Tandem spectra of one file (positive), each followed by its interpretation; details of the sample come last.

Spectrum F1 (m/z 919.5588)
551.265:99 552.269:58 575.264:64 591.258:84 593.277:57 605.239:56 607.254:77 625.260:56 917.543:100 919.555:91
C55H75N4O8+; most likely C55H74N4O8 as [M+H]+. No structure assigned. This scan alone may not settle the call. RT = 9.4 min.
Annotated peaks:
552.269 C30H38N3O7+
591.258 C35H35N4O5+
593.277 C35H37N4O5+
605.239 C35H33N4O6+
607.254 C35H35N4O6+
919.555 C55H75N4O8+ (precursor)

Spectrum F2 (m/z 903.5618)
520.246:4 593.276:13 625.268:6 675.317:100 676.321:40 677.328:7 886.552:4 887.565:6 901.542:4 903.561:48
C55H75N4O7+; most likely C55H74N4O7 as [M+H]+. No structure assigned. This scan alone may not settle the call. RT = 10.3 min.
Structure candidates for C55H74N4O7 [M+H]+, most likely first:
CCC1=C(C)C2=NC1=CC1=C(C)C3=C(O)C(O)(C(=O)OC)C(=C4NC(=CC5=NC(=C2)C(C(C)=O)=C5C)C(C)C4CCC(=O)OCC=C(C)CCCC(C)CCCC(C)CCCC(C)C)C3=N1 (5%)
C=Cc1c(C)c2cc3nc(c4c5nc(cc6[nH]c(cc1[nH]2)c(C)c6CC)C(C)=C5C(=O)OC4(O)C(=O)OC)C(CCC(=O)OCC=C(C)CCCC(C)CCCC(C)CCCC(C)C)C3C (5%)
other (90%)
Annotated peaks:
593.276 C35H37N4O5+
625.268 C35H37N4O7+
675.317 C40H43N4O6+
903.561 C55H75N4O7+ (precursor)

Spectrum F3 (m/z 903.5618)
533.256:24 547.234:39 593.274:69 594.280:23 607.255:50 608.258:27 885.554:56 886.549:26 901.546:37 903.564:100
C55H75N4O7+; most likely C55H74N4O7 as [M+H]+. No structure assigned. Class: Tetrapyrroles and derivatives. RT = 9.5 min.
Annotated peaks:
533.256 C33H33N4O3+
547.234 C33H31N4O4+
593.274 C35H37N4O5+
607.255 C35H35N4O6+
885.554 C55H73N4O6+ (loss of H2O)
903.564 C55H75N4O7+ (precursor)

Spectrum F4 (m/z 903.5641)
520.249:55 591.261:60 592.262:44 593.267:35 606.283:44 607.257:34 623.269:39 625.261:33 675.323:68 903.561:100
C55H75N4O7+; most likely C55H74N4O7 as [M+H]+. No structure assigned. This scan alone may not settle the call. RT = 10.5 min.
Annotated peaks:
520.249 C34H34NO4+
591.261 C35H35N4O5+
593.267 C36H37N2O6+
606.283 C38H40NO6+
607.257 C35H35N4O6+

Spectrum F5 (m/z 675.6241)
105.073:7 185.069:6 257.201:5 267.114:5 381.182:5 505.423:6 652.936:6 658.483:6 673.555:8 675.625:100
Tentative composition C42H84NaO4+. This ion alone may not settle the call. RT = 10.0 min

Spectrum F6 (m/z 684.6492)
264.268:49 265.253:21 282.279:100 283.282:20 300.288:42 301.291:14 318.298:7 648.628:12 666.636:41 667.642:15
Tentatively the lipid Cer 42:0;O4 (C42H85NO5, [M+H]+). RT = 9.3 min.
Annotated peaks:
264.268 C18H34N+
265.253 C18H33O+
282.279 C18H36NO+
300.288 C18H38NO2+
648.628 C42H82NO3+ (loss of 2 H2O)
666.636 C42H84NO4+ (loss of H2O)

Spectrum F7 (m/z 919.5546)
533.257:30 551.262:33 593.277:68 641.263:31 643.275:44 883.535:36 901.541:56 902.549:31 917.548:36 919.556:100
C55H75N4O8+; most likely C55H74N4O8 as [M+H]+. No structure assigned. RT = 9.4 min.
Annotated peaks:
533.257 C33H33N4O3+
593.277 C35H37N4O5+
641.263 C35H37N4O8+
643.275 C35H39N4O8+
883.535 C55H71N4O6+ (loss of 2 H2O)
919.556 C55H75N4O8+ (precursor)

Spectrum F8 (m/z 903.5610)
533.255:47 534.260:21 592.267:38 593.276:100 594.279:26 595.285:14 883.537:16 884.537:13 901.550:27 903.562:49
Tentative composition C55H75N4O7+. RT = 9.2 min.
Annotated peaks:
592.267 C37H38NO6+
593.276 C35H37N4O5+
903.562 C55H75N4O7+ (precursor)

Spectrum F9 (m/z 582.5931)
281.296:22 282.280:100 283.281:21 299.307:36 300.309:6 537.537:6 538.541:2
C36H76N3O2+; most likely C36H72N2O2 as [M+NH4]+. No structure assigned. RT = 10.4 min.
Structure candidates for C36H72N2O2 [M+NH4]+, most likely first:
N-[2-(hexadecanoylamino)ethyl]octadecanamide, CCCCCCCCCCCCCCCCCC(=O)NCCNC(=O)CCCCCCCCCCCCCCC (48%)
other (52%)
Annotated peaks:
281.296 C18H37N2+
282.280 C18H36NO+
299.307 C18H39N2O+
537.537 C34H69N2O2+ (loss of C2H7N)

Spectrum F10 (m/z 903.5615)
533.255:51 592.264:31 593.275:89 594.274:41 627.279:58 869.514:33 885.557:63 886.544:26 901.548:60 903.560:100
C55H75N4O7+; most likely C55H74N4O7 as [M+H]+. No structure assigned. Class: Tetrapyrroles and derivatives. RT = 9.7 min.
Annotated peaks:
593.275 C35H37N4O5+
594.274 C36H38N2O6+•
627.279 C35H39N4O7+
903.560 C55H75N4O7+ (precursor)

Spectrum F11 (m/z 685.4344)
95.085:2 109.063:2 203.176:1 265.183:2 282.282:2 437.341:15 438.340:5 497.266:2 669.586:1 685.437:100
Ion formula C42H63NaO4P+; adduct and structure open. This ion alone may not settle the call. RT = 10.3 min

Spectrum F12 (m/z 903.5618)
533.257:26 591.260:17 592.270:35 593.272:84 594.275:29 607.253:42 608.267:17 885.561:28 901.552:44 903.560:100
C55H75N4O7+; most likely C55H74N4O7 as [M+H]+. No structure assigned. RT = 9.6 min

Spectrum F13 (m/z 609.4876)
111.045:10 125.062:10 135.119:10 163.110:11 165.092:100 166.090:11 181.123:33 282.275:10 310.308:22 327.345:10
Tentative composition C40H65O4+. This scan alone may not settle the call. RT = 9.6 min

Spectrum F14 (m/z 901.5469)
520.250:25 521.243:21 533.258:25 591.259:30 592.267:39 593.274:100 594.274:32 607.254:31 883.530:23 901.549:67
Tentative composition C55H73N4O7+. This ion alone may not settle the call. RT = 9.7 min.
Annotated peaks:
521.243 C33H33N2O4+
533.258 C35H35NO4+•
591.259 C35H35N4O5+
592.267 C37H38NO6+
593.274 C35H37N4O5+
607.254 C35H35N4O6+
901.549 C55H73N4O7+ (precursor)

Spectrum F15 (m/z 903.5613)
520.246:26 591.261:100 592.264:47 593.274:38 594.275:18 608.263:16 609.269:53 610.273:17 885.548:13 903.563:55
C55H75N4O7+; most likely C55H74N4O7 as [M+H]+. No structure assigned. Class: Tetrapyrroles and derivatives. RT = 9.9 min.
Annotated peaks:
591.261 C35H35N4O5+
593.274 C35H37N4O5+
608.263 C37H38NO7+
609.269 C35H37N4O6+
885.548 C55H73N4O6+ (loss of H2O)
903.563 C55H75N4O7+ (precursor)

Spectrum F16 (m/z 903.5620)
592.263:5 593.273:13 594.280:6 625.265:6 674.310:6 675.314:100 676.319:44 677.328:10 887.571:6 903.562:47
C55H75N4O7+; most likely C55H74N4O7 as [M+H]+. No structure assigned. This scan alone may not settle the call. RT = 10.3 min.
Annotated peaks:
593.273 C35H37N4O5+
625.265 C35H37N4O7+
674.310 C42H44NO7+
675.314 C40H43N4O6+
903.562 C55H75N4O7+ (precursor)

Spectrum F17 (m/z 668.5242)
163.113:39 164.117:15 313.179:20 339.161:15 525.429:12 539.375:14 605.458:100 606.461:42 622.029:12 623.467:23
Losses from the precursor: C2H7N to 623.467. Formula: undetermined. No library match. RT = 10.1 min

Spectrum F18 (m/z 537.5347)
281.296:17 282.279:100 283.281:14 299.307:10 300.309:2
[M+H]+ of C34H68N2O2; a weak lead is N-[2-(hexadecanoylamino)ethyl]hexadecanamide, CCCCCCCCCCCCCCCC(=O)NCCNC(=O)CCCCCCCCCCCCCCC or something close to it. Class: Fatty Acyls. RT = 10.5 min.
Structure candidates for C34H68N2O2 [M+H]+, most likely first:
N-[2-(hexadecanoylamino)ethyl]hexadecanamide, CCCCCCCCCCCCCCCC(=O)NCCNC(=O)CCCCCCCCCCCCCCC (68%)
other (32%)
Annotated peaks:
281.296 C18H37N2+
282.279 C18H36NO+

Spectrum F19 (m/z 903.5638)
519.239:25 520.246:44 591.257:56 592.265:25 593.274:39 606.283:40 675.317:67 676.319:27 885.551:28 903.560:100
C55H75N4O7+; most likely C55H74N4O7 as [M+H]+. No structure assigned. RT = 10.5 min.
Annotated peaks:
591.257 C35H35N4O5+
592.265 C35H36N4O5+•
593.274 C35H37N4O5+
606.283 C38H40NO6+
675.317 C40H43N4O6+
885.551 C55H73N4O6+ (loss of H2O)
903.560 C55H75N4O7+ (precursor)

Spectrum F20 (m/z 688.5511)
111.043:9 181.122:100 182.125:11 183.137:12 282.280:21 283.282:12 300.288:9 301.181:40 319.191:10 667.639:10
Tentative composition C42H74NO6+. This scan alone may not settle the call. RT = 9.2 min.
Annotated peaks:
181.122 C11H17O2+
183.137 C11H19O2+
282.280 C18H36NO+
300.288 C18H38NO2+
301.181 C19H25O3+
319.191 C19H27O4+

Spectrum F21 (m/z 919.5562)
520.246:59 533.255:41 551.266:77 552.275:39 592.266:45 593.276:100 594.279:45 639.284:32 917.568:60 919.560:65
C55H75N4O8+; most likely C55H74N4O8 as [M+H]+. No structure assigned. This scan alone may not settle the call. RT = 9.5 min.
Annotated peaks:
552.275 C35H38NO5+
593.276 C35H37N4O5+
639.284 C36H39N4O7+
919.560 C55H75N4O8+ (precursor)

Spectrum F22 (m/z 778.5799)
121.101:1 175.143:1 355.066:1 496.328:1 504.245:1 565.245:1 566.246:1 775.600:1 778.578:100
Tentative composition C43H81NNaO9+. This scan alone may not settle the call. RT = 9.3 min

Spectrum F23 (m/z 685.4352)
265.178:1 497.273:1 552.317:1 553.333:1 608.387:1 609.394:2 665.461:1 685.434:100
Tentative composition C42H63NaO4P+. This ion alone may not settle the call. RT = 10.3 min

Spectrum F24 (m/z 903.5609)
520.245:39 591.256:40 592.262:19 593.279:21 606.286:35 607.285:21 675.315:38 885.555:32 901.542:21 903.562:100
C55H75N4O7+; most likely C55H74N4O7 as [M+H]+. No structure assigned. Class: Tetrapyrroles and derivatives. RT = 10.5 min.
Annotated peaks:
593.279 C37H39NO6+•
606.286 C38H40NO6+
675.315 C40H43N4O6+
885.555 C55H73N4O6+ (loss of H2O)
903.562 C55H75N4O7+ (precursor)

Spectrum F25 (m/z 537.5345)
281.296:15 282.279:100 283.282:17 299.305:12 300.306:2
[M+H]+ of C34H68N2O2; a weak lead is N-[2-(hexadecanoylamino)ethyl]hexadecanamide, CCCCCCCCCCCCCCCC(=O)NCCNC(=O)CCCCCCCCCCCCCCC or something close to it. Class: Fatty Acyls. RT = 10.4 min.
Structure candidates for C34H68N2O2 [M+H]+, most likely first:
N-[2-(hexadecanoylamino)ethyl]hexadecanamide, CCCCCCCCCCCCCCCC(=O)NCCNC(=O)CCCCCCCCCCCCCCC (68%)
other (32%)
Annotated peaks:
281.296 C18H37N2+
282.279 C18H36NO+
299.305 C18H39N2O+

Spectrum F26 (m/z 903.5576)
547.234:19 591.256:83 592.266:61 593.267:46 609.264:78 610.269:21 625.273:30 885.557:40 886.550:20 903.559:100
Ion formula C55H75N4O7+; adduct and structure open. This scan alone may not settle the call. RT = 9.9 min

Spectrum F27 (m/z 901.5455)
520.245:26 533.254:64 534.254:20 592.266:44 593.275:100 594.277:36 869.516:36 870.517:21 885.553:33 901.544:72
Tentative composition C55H73N4O7+. This ion alone may not settle the call. RT = 9.7 min.
Annotated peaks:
520.245 C29H34N3O6+
534.254 C39H34O2+•
592.266 C37H38NO6+
593.275 C35H37N4O5+
901.544 C55H73N4O7+ (precursor)

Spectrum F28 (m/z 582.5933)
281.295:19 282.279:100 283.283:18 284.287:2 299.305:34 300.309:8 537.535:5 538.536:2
Likely N-[2-(hexadecanoylamino)ethyl]octadecanamide, CCCCCCCCCCCCCCCCCC(=O)NCCNC(=O)CCCCCCCCCCCCCCC or a close isomer (C36H72N2O2, [M+NH4]+). RT = 10.5 min.
Structure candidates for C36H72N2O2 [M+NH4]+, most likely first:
N-[2-(hexadecanoylamino)ethyl]octadecanamide, CCCCCCCCCCCCCCCCCC(=O)NCCNC(=O)CCCCCCCCCCCCCCC (71%)
other (29%)
Annotated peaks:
281.295 C18H37N2+
282.279 C18H36NO+
299.305 C18H39N2O+
537.535 C34H69N2O2+ (loss of C2H7N)

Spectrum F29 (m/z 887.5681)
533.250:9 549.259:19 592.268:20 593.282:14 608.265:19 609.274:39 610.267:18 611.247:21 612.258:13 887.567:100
Tentative composition C55H75N4O6+. RT = 10.7 min

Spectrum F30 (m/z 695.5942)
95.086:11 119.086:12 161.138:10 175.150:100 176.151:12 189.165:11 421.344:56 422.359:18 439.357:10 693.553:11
Tentative composition C46H79O4+. RT = 10.2 min

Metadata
Organism or sample type: Atta texana
Instrument: maXis
Extract: dichloromethane-methanol (2:1)
Setting: fungus garden layer C
Method: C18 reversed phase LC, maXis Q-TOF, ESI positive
Material: fungus garden
Study: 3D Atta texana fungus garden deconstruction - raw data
Keywords: Atta texana, Fungus-growing Atta texana
